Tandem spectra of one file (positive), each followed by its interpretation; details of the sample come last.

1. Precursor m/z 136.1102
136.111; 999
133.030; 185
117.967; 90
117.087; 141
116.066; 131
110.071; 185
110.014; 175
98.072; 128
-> Best ion formula, uncertain: C9H14N+. This scan alone may not settle the call. Eluted at 52 s.

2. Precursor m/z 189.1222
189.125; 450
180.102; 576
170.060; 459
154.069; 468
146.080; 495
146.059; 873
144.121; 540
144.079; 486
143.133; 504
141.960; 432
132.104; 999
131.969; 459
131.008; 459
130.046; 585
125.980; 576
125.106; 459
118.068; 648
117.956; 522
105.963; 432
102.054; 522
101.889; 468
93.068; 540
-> Best ion formula, uncertain: C8H17N2O3+. This spectrum alone may not be enough to confirm it. Much of the strong signal is not assigned to this ion. Eluted at 56 s.

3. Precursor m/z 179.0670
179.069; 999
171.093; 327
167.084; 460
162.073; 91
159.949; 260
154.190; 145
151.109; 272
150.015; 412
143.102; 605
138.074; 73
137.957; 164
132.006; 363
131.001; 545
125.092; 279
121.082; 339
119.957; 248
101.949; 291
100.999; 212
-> Best ion formula, uncertain: C8H12NaO3+. This ion alone may not settle the call. Much of the strong signal is not assigned to this ion. Eluted at 81 s.

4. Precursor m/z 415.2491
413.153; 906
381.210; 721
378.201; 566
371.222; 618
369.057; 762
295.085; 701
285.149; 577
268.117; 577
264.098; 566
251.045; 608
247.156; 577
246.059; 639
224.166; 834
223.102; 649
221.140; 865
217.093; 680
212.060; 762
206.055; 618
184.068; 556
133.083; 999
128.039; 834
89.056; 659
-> Best ion formula, uncertain: C18H39O10+. This scan alone may not settle the call. Much of the strong signal is not assigned to this ion. Eluted at 131 s.

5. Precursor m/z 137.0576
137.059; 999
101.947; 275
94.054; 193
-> Best ion formula, uncertain: C8H9O2+. This scan alone may not settle the call. Eluted at 140 s.

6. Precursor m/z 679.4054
679.409; 999 [precursor]
635.384; 107 [C28H59O15+ (C2H4O lost)]
515.127; 102
419.181; 98
417.096; 130
402.163; 109
401.159; 103
353.217; 109 [C16H33O8+]
301.095; 107 [C13H17O8+]
265.106; 197 [C14H17O5+]
263.153; 173
246.144; 124
245.139; 338 [C12H21O5+]
228.141; 103
227.128; 243 [C12H19O4+]
221.140; 212 [C10H21O5+]
205.081; 239
177.111; 265 [C8H17O4+]
167.068; 155 [C9H11O3+]
134.088; 154
133.085; 396 [C6H13O3+]
89.060; 265 [C4H9O2+]
-> Best ion formula, uncertain: C30H63O16+. This spectrum alone may not be enough to confirm it. Eluted at 184 s.
Possible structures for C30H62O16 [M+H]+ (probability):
- HO-PEG15-OH, OCCOCCOCCOCCOCCOCCOCCOCCOCCOCCOCCOCCOCCOCCOCCO (27%)
- none of these (73%)

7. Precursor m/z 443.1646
441.266; 179
429.175; 122
384.169; 124
371.113; 128
361.257; 122
361.170; 143
359.881; 124
356.653; 126
315.081; 152 [C15H16NaO6+]
281.154; 147 [C19H21O2+]
281.132; 147
251.165; 128 [C15H23O3+]
248.157; 124
245.148; 145 [C14H22NaO2+]
235.088; 141
234.085; 378
233.077; 999 [C11H14NaO4+]
153.097; 164
145.054; 130
123.046; 245
115.073; 124
98.094; 124
-> Tentatively 2-(2-Hydroxyethoxy)ethyl benzoate, O=C(OCCOCCO)c1ccccc1 (C11H14O4, [2M+Na]+). Class: Benzene and substituted derivatives. This ion alone may not settle the call. Eluted at 204 s.

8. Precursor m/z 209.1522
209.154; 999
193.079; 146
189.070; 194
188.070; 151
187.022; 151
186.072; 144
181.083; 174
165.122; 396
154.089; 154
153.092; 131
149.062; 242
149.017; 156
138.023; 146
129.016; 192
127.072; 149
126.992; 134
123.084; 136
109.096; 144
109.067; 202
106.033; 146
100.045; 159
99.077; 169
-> Best ion formula, uncertain: C13H21O2+. This spectrum alone may not be enough to confirm it. Much of the strong signal is not assigned to this ion. Eluted at 214 s.

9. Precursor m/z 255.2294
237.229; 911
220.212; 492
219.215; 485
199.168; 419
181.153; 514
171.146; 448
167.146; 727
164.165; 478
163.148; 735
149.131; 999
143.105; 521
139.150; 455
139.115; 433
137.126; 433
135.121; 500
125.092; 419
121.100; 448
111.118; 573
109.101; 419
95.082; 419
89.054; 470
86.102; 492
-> Best ion formula, uncertain: C16H31O2+. Much of the strong signal is not assigned to this ion. Eluted at 348 s.

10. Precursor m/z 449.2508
449.253; 171 [precursor]
447.269; 41
439.265; 32
409.271; 30
385.207; 40
371.301; 50
370.301; 280
369.296; 999 [C20H42NaO4+ (SO3 lost)]
295.191; 30
278.209; 38
275.170; 31
257.245; 31
209.195; 32
199.146; 32
-> Likely 2-[2-(2-tetradecoxyethoxy)ethoxy]ethyl hydrogen sulfate, CCCCCCCCCCCCCCOCCOCCOCCOS(=O)(=O)O or a close isomer (C20H42O7S, [M+Na]+). Class: Organic sulfuric acids and derivatives. Eluted at 407 s.
Possible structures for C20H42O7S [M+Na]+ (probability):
- 2-[2-(2-tetradecoxyethoxy)ethoxy]ethyl hydrogen sulfate, CCCCCCCCCCCCCCOCCOCCOCCOS(=O)(=O)O (74%)
- none of these (26%)

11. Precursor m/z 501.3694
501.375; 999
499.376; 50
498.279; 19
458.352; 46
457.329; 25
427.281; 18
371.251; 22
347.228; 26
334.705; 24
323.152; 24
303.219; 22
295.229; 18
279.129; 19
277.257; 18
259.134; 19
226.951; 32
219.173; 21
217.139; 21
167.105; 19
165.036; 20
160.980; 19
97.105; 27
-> Best ion formula, uncertain: C26H54NaO7+. This ion alone may not settle the call. Eluted at 439 s.

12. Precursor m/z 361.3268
359.251; 107
359.195; 123
299.257; 104 [C18H35O3+ (C3H10O lost)]
245.925; 104
226.951; 138
224.235; 98
207.056; 100
169.193; 93 [C12H25+]
153.100; 93
152.097; 111
151.095; 999 [C6H15O4+]
142.173; 97
141.161; 116
134.089; 102
133.085; 186
128.149; 104
127.147; 97 [C9H19+]
113.130; 102
111.120; 98
107.072; 129 [C4H11O3+]
99.112; 97
89.058; 488
-> [M+H]+ of C21H44O4; a weak lead is 2-[2-(2-pentadecoxyethoxy)ethoxy]ethanol, CCCCCCCCCCCCCCCOCCOCCOCCO or something close to it. Class: Organooxygen compounds. This scan alone may not settle the call. Eluted at 474 s.
Possible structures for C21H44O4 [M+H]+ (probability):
- 2-[2-(2-pentadecoxyethoxy)ethoxy]ethanol, CCCCCCCCCCCCCCCOCCOCCOCCO (59%)
- none of these (41%)

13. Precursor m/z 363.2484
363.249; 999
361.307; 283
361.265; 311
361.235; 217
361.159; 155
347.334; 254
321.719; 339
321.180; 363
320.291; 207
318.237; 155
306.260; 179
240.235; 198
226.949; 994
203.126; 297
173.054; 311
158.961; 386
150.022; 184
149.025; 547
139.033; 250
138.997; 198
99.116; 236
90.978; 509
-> Best ion formula, uncertain: C22H35O4+. This scan alone may not settle the call. Eluted at 495 s.

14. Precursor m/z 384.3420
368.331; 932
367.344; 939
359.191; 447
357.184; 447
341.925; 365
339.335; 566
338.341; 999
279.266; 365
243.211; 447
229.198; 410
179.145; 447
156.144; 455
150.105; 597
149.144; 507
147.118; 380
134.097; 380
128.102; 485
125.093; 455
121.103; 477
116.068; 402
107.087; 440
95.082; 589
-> Best ion formula, uncertain: C23H46NO3+. This scan alone may not settle the call. Eluted at 495 s.

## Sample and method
Sample origin: Homo sapiens
Mass spectrometer: maXis
Method: maXis Impact, ESI positive
Extract: ethanol-water (1:1)
Time: 4 months after first collection (Time2)
Material: hand skin swab
Title: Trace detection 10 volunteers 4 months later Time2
